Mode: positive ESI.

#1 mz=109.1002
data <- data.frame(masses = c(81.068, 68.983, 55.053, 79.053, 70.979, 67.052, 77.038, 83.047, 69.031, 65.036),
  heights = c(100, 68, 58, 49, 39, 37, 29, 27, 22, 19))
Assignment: The ion at 55.053 would be the monomer if this is a proton-bound dimer. Mass differences fit C2H4 to 81.068, C3H6 to 67.052. No confident formula. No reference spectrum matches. RT = 9.5 min

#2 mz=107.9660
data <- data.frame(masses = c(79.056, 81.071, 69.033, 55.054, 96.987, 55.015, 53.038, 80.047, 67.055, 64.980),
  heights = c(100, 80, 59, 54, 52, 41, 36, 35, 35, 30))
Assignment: No confident formula. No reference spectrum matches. RT = 9.2 min

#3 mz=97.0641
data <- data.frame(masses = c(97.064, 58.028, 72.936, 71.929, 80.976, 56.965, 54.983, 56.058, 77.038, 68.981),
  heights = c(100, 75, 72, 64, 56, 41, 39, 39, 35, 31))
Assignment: No confident formula. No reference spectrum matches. RT = 9.0 min

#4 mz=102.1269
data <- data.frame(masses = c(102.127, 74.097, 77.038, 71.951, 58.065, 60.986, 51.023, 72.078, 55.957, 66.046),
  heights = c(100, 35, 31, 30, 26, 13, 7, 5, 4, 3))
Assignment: C6H16N+; most likely C6H15N as [M+H]+. No structure assigned. RT = 9.3 min

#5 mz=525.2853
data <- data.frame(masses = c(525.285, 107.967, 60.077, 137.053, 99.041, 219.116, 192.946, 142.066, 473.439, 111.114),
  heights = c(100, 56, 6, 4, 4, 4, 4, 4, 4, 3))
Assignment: Fragments with one fitting formula: 142.066 C10H8N+. No confident formula. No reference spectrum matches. RT = 8.8 min

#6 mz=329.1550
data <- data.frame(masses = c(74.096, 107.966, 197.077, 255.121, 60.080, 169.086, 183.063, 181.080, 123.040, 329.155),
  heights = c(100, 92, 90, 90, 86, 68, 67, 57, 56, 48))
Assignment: Fragments with one fitting formula: 74.096 C4H12N+, 60.080 C3H10N+. No confident formula. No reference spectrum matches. RT = 9.5 min

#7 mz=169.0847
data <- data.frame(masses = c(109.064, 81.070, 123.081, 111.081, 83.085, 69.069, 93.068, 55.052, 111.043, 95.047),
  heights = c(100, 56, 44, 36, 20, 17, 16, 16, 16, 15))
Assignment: Mass differences fit C3H2O3 to 83.085. Fragments with one fitting formula: 123.081 C8H11O+, 111.081 C7H11O+, 83.085 C6H11+, 81.070 C6H9+, 69.069 C5H9+. No confident formula. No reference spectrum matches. RT = 9.2 min

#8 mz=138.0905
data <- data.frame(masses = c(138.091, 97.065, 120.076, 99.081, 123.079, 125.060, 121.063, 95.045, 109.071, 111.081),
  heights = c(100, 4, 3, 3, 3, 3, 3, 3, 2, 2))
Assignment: Mass differences fit NH3 to 121.063. Fragments with one fitting formula: 111.081 C7H11O+, 99.081 C6H11O+, 97.065 C6H9O+. No confident formula. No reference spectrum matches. RT = 8.4 min

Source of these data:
Study organism: Homo sapiens
Acquired on: 6545 Q-TOF LC/MS
Title: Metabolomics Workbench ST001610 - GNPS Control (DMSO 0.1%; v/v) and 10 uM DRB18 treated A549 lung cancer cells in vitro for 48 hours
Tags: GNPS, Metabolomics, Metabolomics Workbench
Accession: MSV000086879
